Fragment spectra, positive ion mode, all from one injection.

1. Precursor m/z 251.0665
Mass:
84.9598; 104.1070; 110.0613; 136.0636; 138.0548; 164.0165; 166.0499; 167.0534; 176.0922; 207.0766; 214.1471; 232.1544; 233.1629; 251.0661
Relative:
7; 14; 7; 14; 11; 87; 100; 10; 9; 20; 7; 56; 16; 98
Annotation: Precursor loses CO2 to 207.0766. Observed at 0.6 min.

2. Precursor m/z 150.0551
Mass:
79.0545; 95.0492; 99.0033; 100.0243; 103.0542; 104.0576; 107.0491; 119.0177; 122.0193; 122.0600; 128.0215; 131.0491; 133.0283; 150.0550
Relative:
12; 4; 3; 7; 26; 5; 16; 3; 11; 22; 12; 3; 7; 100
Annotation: Composition C8H8NO2+; not identified further. Observed at 0.5 min.

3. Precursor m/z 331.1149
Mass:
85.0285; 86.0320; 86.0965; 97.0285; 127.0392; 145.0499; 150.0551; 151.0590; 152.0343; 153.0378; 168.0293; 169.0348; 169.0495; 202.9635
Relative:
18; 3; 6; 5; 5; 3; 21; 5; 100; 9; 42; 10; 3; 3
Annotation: Likely formula C13H15NO8 ([M+NH4]+, ion C13H19N2O8+). (p = 0.71). Observed at 0.6 min.
Peak assignments: 168.0293 C7H6NO4+ | 152.0343 C7H6NO3+ | 150.0551 C8H8NO2+ | 127.0392 C6H7O3+ | 97.0285 C5H5O2+ | 86.0965 C5H12N+ | 85.0285 C4H5O2+

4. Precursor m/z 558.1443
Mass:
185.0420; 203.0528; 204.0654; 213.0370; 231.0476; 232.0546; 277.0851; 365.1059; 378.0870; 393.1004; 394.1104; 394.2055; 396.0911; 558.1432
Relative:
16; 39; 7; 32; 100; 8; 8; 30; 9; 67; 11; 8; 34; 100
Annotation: Likely formula C21H29NO15 ([M+Na]+, ion C21H29NNaO15+). (p = 0.77). Observed at 0.6 min.
Peak assignments: 558.1432 C21H29NNaO15+ precursor | 396.0911 C15H19NNaO10+ | 394.1104 C16H21NNaO9+ | 393.1004 C13H22NaO12+ | 378.0870 C10H20NO14+ | 231.0476 C7H12NaO7+ | 213.0370 C7H10NaO6+ | 204.0654 C11H10NO3+ | 203.0528 C6H12NaO6+ | 185.0420 C6H10NaO5+

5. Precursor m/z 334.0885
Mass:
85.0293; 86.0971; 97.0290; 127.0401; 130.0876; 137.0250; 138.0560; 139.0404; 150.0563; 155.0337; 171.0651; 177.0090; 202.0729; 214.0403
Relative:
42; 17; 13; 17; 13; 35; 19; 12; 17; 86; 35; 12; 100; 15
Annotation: By mass alone: 138.0560 C7H8NO2+, 127.0401 C6H7O3+, 97.0290 C5H5O2+, 86.0971 C5H12N+, 85.0293 C4H5O2+. Possible markers: 86.0971 (leucine or isoleucine immonium). Observed at 0.6 min.

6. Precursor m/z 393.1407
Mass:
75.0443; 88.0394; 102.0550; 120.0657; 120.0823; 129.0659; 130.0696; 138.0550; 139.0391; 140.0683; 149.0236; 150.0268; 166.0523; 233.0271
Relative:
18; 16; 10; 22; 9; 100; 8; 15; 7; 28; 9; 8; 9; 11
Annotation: Tentative formulas, best first: C20H20F3N2O3+, score 0.21. By mass alone: 129.0659 C5H9N2O2+, 120.0657 C4H10NO3+, 102.0550 C4H8NO2+, 88.0394 C3H6NO2+, 75.0443 C3H7O2+. Observed at 0.5 min.

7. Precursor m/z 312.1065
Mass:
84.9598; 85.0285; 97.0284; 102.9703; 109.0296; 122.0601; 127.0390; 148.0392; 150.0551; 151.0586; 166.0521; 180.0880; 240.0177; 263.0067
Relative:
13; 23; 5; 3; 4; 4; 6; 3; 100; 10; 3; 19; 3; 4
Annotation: Tentative composition C14H18NO7+. (p = 0.72). Observed at 0.6 min.
Peak assignments: 150.0551 C8H8NO2+ | 127.0390 C6H7O3+ | 122.0601 C7H8NO+ | 97.0284 C5H5O2+ | 85.0285 C4H5O2+

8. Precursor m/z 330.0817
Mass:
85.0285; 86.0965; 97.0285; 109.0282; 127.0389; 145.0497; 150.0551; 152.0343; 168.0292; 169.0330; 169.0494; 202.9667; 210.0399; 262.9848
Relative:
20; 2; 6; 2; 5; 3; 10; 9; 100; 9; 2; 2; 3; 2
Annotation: Likely formula C13H15NO9 ([M+H]+, ion C13H16NO9+). (p = 0.82). Observed at 0.6 min.
Peak assignments: 168.0292 C7H6NO4+ | 152.0343 C7H6NO3+ | 150.0551 C8H8NO2+ | 127.0389 C6H7O3+ | 97.0285 C5H5O2+ | 85.0285 C4H5O2+

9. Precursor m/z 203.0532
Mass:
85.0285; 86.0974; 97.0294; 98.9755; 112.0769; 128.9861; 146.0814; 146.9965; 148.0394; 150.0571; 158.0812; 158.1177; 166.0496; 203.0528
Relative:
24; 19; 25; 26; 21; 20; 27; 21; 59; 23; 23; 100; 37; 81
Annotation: By mass alone: 85.0285 C4H5O2+. Observed at 0.5 min.

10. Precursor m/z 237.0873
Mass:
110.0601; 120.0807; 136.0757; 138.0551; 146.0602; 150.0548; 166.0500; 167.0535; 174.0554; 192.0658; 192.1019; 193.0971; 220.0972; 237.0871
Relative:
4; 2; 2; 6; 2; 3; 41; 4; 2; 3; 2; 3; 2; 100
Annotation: Reads as calcium adduct ion (CaC5H17N4O4+). (p = 0.54). Observed at 0.6 min.

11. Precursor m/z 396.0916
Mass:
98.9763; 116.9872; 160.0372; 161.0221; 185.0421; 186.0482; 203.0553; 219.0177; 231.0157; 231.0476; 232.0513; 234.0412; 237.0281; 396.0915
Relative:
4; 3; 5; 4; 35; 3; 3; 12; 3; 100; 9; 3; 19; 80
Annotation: [M+Na]+ of C15H19NO10; probably DIMBOA + O-Hex, COc1ccc2c(c1)OC(OC1OC(CO)C(O)C(O)C1O)C(=O)N2O or a near isomer. Likely class: Organooxygen compounds. (p = 0.86). Observed at 0.5 min.
Ranked candidates for C15H19NO10 [M+Na]+: DIMBOA + O-Hex, COc1ccc2c(c1)OC(OC1OC(CO)C(O)C(O)C1O)C(=O)N2O, p=0.86 | something else, p=0.14
Peak assignments: 396.0915 C15H19NNaO10+ precursor | 237.0281 C10H7NO6+• | 231.0476 C7H12NaO7+ | 185.0421 C6H10NaO5+ | 160.0372 C7H7NNaO2+

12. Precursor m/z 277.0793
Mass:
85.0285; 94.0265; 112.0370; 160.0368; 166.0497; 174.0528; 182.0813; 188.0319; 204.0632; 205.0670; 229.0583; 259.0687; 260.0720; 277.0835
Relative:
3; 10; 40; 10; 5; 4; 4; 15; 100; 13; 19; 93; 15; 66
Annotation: Tentative formulas, best first: C11H12F3N2O3+, score 0.11. Precursor loses H2O to 259.0687. Observed at 0.6 min.

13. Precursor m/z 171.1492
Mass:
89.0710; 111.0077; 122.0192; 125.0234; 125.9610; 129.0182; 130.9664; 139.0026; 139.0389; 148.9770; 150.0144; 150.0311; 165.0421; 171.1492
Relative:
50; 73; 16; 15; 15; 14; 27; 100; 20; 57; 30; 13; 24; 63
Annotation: Tentative composition C9H19N2O+. This spectrum alone may not be enough to confirm it. Much of the strong signal is not assigned to this ion. Observed at 0.6 min.

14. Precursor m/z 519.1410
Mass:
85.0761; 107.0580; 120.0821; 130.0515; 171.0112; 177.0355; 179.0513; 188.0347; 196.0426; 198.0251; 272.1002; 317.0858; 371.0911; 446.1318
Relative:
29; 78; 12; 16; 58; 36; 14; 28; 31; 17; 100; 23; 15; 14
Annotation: Likely formula C19H26N4O11S ([M+H]+, ion C19H27N4O11S+). This scan alone may not settle the call. (p = 0.71). Observed at 0.5 min.
Peak assignments: 371.0911 C15H19N2O7S+ | 272.1002 C11H16N2O6+• | 198.0251 C4H8NO8+ | 196.0426 C9H10NO2S+ | 179.0513 C8H9N3S+• | 177.0355 C8H7N3S+• | 171.0112 C7H7O3S+ | 85.0761 C4H9N2+

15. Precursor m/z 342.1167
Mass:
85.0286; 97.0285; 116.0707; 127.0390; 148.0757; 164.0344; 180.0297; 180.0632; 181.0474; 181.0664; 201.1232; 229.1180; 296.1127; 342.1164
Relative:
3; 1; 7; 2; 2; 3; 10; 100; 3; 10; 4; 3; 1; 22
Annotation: Likely formula C13H21NO8 ([M+Na]+, ion C13H21NNaO8+). (p = 0.82). Observed at 0.6 min.
Peak assignments: 342.1164 C13H21NNaO8+ precursor | 180.0632 C7H11NNaO3+ | 180.0297 C8H6NO4+ | 116.0707 C5H10NO2+

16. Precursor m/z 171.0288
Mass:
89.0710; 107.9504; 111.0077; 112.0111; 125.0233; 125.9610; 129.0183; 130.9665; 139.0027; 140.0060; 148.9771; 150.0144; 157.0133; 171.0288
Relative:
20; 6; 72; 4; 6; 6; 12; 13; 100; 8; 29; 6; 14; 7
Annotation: Likely formula C7H6O5 ([M+H]+, ion C7H7O5+). (p = 0.83). Observed at 0.6 min.
Ranked candidates for C7H6O5 [M+H]+: methyl 2-(2,5-dioxofuran-3-yl)acetate, COC(=O)CC1=CC(=O)OC1=O, p=0.35 | something else, p=0.65
Peak assignments: 171.0288 C7H7O5+ precursor | 157.0133 C6H5O5+ (loss of CH2) | 129.0183 C5H5O4+ (loss of C2H2O) | 125.0233 C6H5O3+ (loss of CH2O2) | 111.0077 C5H3O3+ (loss of C2H4O2)

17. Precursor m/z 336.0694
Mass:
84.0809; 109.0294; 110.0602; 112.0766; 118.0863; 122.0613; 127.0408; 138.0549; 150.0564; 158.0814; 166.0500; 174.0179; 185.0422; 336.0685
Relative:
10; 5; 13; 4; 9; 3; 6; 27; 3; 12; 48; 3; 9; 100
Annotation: Tentative composition C13H15NNaO8+. This ion alone may not settle the call. (p = 0.68). Observed at 0.6 min.
Peak assignments: 336.0685 C13H15NNaO8+ precursor | 185.0422 C6H10NaO5+ | 166.0500 C8H8NO3+ | 158.0814 C7H12NO3+ | 138.0549 C7H8NO2+ | 127.0408 C9H5N+• | 118.0863 C5H12NO2+ | 112.0766 C6H10NO+ | 110.0602 C6H8NO+ | 109.0294 C6H5O2+ | 84.0809 C5H10N+

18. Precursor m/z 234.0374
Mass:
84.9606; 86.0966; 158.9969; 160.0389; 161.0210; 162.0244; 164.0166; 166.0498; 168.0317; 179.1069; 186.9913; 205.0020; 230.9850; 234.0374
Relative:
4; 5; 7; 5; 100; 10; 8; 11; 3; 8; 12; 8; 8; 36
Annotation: [M+Na]+ of C9H9NO5; best candidate, uncertain: DIMBOA, COc1ccc2c(c1)OC(O)C(=O)N2O. This ion alone may not settle the call. (p = 0.70). Observed at 0.6 min.
Peak assignments: 234.0374 C9H9NNaO5+ precursor | 166.0498 C8H8NO3+ (loss of CHNaO2) | 161.0210 C7H6NaO3+ (loss of C2H3NO2) | 160.0389 C9H6NO2+ (loss of H3NaO3)

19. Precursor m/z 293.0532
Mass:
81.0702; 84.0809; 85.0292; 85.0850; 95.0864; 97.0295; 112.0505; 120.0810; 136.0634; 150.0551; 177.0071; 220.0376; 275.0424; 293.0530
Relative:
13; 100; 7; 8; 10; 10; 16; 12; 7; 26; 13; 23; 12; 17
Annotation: Tentative formulas, best first: C9H14N2O7P+, score 0.67; C14H10N2NaO4+, score 0.09. If right, neutral C9H13N2O7P, [M+H]+. If C9H14N2O7P+: peaks explained: 275.0424 C9H12N2O6P+, 220.0376 C7H11NO5P+, 177.0071 C4H6N2O4P+, 150.0551 C8H8NO2+, 120.0810 C8H10N+, 97.0295 C5H5O2+, 95.0864 C7H11+, 85.0292 C4H5O2+, 84.0809 C5H10N+, 81.0702 C6H9+. Precursor loses H2O to 275.0424. Observed at 0.6 min.

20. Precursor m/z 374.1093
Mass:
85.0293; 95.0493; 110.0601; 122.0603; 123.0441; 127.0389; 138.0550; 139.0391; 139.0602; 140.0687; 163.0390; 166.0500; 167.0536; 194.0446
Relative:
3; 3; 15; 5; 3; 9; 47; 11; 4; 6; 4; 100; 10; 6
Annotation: [M+H]+ of C15H19NO10; probably DIMBOA + O-Hex, COc1ccc2c(c1)OC(OC1OC(CO)C(O)C(O)C1O)C(=O)N2O or a near isomer. (p = 0.72). Observed at 0.6 min.
Ranked candidates for C15H19NO10 [M+H]+: DIMBOA + O-Hex, COc1ccc2c(c1)OC(OC1OC(CO)C(O)C(O)C1O)C(=O)N2O, p=0.72 | COc1ccc2c(c1)ON(O)C(=O)C2OC1OC(CO)C(O)C(O)C1O, p=0.07 | something else, p=0.21
Peak assignments: 194.0446 C9H8NO4+ | 166.0500 C8H8NO3+ | 139.0391 C7H7O3+ | 138.0550 C7H8NO2+ | 127.0389 C6H7O3+ | 122.0603 C7H8NO+ | 110.0601 C6H8NO+

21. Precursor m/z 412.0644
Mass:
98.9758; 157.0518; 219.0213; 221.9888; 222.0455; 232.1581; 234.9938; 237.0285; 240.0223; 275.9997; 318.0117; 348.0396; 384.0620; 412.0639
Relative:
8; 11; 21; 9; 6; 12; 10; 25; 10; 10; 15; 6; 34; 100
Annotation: Tentative composition C15H19KNO10+. This ion alone may not settle the call. Observed at 0.5 min.

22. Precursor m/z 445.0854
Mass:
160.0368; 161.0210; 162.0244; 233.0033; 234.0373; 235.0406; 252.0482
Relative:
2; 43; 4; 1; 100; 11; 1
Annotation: Tentative composition C18H18N2NaO10+. (p = 0.89). Observed at 0.6 min.
Peak assignments: 234.0373 C9H9NNaO5+ | 161.0210 C7H6NaO3+

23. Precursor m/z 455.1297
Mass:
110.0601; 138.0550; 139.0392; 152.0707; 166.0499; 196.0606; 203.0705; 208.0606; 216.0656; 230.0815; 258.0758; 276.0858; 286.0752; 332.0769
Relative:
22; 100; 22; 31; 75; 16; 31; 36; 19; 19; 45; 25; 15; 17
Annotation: Tentative formulas, best first: C19H23N2O11+, score 0.35. Observed at 0.5 min.

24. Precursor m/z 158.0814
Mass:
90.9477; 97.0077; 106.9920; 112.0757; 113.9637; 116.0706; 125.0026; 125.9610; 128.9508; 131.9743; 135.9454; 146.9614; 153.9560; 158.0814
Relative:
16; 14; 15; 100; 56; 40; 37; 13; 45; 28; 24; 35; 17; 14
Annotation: Likely formula C7H11NO3 ([M+H]+, ion C7H12NO3+). Much of the strong signal is not assigned to this ion. Observed at 0.5 min.

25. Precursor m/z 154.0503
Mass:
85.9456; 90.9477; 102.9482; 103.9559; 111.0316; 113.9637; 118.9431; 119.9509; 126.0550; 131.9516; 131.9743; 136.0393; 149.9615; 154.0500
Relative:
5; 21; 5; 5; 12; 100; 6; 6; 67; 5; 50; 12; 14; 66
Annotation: Composition C7H8NO3+; not identified further. This scan alone may not settle the call. Much of the strong signal is not assigned to this ion. Observed at 0.5 min.

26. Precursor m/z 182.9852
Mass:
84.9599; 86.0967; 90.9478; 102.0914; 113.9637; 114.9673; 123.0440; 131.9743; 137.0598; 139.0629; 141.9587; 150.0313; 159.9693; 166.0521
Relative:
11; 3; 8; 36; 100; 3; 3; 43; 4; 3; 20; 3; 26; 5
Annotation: Reads as inorganic or metal-containing ion. (p = 0.80). Observed at 0.6 min.

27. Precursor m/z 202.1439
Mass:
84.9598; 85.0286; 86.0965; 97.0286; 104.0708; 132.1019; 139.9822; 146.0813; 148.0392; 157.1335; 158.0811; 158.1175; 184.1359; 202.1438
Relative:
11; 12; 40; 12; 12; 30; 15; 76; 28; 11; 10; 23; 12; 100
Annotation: Likely formula C10H19NO3 ([M+H]+, ion C10H20NO3+). (p = 0.81). Observed at 0.5 min.
Peak assignments: 202.1438 C10H20NO3+ precursor | 158.1175 C8H16NO2+ (loss of C2H4O) | 158.0811 C7H12NO3+ (loss of C3H8) | 146.0813 C6H12NO3+ (loss of C4H8) | 132.1019 C6H14NO2+ (loss of C4H6O) | 104.0708 C4H10NO2+ (loss of C6H10O) | 97.0286 C5H5O2+ | 86.0965 C5H12N+ | 85.0286 C4H5O2+

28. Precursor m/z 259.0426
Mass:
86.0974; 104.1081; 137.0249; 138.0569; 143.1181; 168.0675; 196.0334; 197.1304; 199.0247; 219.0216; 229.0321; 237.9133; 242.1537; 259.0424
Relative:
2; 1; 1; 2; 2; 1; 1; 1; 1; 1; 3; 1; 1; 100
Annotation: Precursor loses CH2O to 229.0321. Observed at 0.6 min.

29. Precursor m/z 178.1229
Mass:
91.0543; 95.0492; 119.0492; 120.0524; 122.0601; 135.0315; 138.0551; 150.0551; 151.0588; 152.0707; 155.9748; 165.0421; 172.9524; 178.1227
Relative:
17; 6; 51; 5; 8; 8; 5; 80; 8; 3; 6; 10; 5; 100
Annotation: Likely formula C11H15NO ([M+H]+, ion C11H16NO+). Observed at 0.5 min.

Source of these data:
Organism: Zea mays
MS platform: Q-Exactive
Preparation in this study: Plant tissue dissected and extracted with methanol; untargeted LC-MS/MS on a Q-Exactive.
Material: corn plant tissue
Extract: methanol
Treatment: untreated control
Title: Corn-Bacillus Interaction V
Repository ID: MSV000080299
